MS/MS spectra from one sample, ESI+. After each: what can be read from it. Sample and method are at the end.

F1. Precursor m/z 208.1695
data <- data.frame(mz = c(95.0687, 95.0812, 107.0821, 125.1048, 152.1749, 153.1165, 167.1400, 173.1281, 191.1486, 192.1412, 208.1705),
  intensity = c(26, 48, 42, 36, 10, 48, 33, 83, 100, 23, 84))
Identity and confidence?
Best ion formula, uncertain: C13H22NO+. Another ion of the same compound would help confirm this. Much of the strong signal is not assigned to this ion. RT 7.7 min.

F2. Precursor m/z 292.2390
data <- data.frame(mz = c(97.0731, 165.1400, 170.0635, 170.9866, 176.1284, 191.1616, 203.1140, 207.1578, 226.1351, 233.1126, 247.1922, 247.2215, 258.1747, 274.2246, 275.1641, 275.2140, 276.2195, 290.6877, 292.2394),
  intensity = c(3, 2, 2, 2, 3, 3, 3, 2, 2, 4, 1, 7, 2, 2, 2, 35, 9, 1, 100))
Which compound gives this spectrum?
Neutral losses: NH3 to 275.2140. Tentative formulas, best first: C17H30N3O+ (39% of fragment height). If right, neutral C17H29N3O, [M+H]+. Under C17H30N3O+: main product ions: 275.2140 C17H27N2O+, 274.2246 C17H28N3+, 165.1400 C10H17N2+. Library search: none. RT 4.5 min.

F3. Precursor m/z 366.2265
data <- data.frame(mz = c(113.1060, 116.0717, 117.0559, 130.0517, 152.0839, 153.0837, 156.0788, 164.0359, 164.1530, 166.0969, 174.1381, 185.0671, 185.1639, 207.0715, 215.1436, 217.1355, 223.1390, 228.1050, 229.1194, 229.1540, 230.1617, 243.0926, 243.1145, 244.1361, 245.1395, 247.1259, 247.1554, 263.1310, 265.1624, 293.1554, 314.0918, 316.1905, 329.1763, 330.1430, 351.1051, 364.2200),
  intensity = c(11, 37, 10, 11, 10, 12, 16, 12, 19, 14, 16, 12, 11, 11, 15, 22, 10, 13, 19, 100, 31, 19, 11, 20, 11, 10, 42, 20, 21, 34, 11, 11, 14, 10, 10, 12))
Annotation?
By mass alone: 116.0717 C5H10NO2+, 113.1060 C6H13N2+. No confident formula. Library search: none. RT 3.5 min.

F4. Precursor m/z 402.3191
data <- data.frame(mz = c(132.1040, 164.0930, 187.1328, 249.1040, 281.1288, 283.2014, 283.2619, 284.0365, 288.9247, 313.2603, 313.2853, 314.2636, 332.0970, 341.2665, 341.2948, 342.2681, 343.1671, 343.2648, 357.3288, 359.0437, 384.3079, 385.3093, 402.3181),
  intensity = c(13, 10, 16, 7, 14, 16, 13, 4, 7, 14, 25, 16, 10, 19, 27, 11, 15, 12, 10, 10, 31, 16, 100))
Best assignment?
Neutral losses: H2O to 384.3079. No confident formula. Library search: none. RT 6.2 min.

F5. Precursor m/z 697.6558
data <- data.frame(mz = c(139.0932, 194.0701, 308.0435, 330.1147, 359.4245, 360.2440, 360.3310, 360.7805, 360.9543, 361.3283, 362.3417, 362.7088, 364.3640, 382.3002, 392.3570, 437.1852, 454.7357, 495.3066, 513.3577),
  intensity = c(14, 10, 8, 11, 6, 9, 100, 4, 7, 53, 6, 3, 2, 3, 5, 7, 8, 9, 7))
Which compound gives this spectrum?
Best ion formula, uncertain: C44H86N2NaO2+. A better scan would help confirm this. Much of the strong signal is not assigned to this ion. RT 8.5 min.

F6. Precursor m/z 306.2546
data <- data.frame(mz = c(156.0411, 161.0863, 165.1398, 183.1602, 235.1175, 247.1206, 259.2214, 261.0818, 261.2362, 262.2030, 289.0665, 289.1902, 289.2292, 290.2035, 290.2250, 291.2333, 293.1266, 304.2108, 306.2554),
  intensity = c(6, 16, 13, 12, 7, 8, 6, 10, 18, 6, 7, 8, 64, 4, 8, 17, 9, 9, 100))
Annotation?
Neutral losses: NH3 to 289.2292. Tentative formulas, best first: C18H32N3O+ (41% of fragment height). If right, neutral C18H31N3O, [M+H]+. Under C18H32N3O+: fragment formulas: 290.2250 C17H28N3O+, 289.2292 C18H29N2O+, 165.1398 C10H17N2+. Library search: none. RT 4.9 min.

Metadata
Organism or sample type: Staphylococcus warneri
Acquired on: maXis
Sample: extract: methanol; medium: Tryptic Soy Broth; material: bacterial culture supernatant extract; setting: healthy human skin isolate
Data set: Staphylococcus healthy skin isolates
